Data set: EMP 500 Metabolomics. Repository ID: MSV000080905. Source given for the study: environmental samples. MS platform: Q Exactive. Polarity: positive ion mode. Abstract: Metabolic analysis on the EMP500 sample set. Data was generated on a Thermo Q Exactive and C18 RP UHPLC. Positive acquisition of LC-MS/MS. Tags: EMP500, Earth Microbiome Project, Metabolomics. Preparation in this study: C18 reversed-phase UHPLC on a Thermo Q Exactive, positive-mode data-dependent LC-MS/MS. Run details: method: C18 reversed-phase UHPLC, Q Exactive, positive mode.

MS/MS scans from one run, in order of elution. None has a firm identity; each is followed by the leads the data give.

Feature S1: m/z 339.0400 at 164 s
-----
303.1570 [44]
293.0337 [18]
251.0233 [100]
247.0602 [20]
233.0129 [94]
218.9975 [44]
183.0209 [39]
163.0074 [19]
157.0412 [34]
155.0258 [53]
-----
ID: Mass differences fit C6H8O6 to 163.0074.

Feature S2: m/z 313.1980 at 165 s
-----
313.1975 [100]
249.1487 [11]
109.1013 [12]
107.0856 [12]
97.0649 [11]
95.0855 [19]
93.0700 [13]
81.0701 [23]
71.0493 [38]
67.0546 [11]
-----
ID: By mass alone: 109.1013 C8H13+, 107.0856 C8H11+, 97.0649 C6H9O+, 95.0855 C7H11+, 93.0700 C7H9+, 81.0701 C6H9+, 71.0493 C4H7O+, 67.0546 C5H7+.

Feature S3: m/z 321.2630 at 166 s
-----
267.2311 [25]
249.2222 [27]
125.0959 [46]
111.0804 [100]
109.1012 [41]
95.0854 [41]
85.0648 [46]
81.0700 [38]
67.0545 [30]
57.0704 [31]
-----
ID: Mass differences fit 3 H2O to 267.2311. By mass alone: 109.1012 C8H13+, 95.0854 C7H11+, 81.0700 C6H9+, 67.0545 C5H7+, 57.0704 C4H9+.

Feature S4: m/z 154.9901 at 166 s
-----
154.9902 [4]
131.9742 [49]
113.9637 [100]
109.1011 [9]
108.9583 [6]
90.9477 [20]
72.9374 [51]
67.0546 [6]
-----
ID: Reads as inorganic or metal-containing ion.

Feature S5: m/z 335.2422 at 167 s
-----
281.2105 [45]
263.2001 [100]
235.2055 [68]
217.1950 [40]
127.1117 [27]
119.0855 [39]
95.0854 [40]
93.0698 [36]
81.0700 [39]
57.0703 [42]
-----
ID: C17H35O6+; most likely C17H34O6 as [M+H]+. No structure assigned.
Annotated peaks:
  57.0703: C4H9+
  81.0700: C6H9+
  93.0698: C7H9+
  95.0854: C7H11+
  119.0855: C9H11+
  127.1117: C8H15O+
  217.1950: C16H25+
  235.2055: C16H27O+
  263.2001: C17H27O2+ loss of H8O4
  281.2105: C17H29O3+ loss of 3 H2O

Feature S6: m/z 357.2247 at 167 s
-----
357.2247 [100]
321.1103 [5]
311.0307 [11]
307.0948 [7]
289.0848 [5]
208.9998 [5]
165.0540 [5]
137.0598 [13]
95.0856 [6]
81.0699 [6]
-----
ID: C17H34NaO6+; most likely C17H34O6 as [M+Na]+. No structure assigned. This ion alone may not settle the call.
Annotated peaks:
  81.0699: C6H9+
  95.0856: C7H11+
  137.0598: C8H9O2+
  357.2247: precursor

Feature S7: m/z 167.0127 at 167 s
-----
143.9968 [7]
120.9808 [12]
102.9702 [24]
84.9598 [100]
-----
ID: Reads as inorganic or metal-containing ion.

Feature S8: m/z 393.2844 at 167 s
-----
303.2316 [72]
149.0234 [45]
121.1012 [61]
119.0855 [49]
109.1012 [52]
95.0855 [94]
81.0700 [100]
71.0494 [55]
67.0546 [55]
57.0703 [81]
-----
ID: Ranked ion formulas (unconfirmed): C20H41O7+ (score 0.61, explains 96%); C21H37N4O3+ (score 0.38, explains 100%). If right, neutral C20H40O7, [M+H]+. Under C20H41O7+: assigned ions: 303.2316 C20H31O2+, 121.1012 C9H13+, 119.0855 C9H11+, 109.1012 C8H13+, 95.0855 C7H11+, 81.0700 C6H9+, 71.0494 C4H7O+, 67.0546 C5H7+, 57.0703 C4H9+.
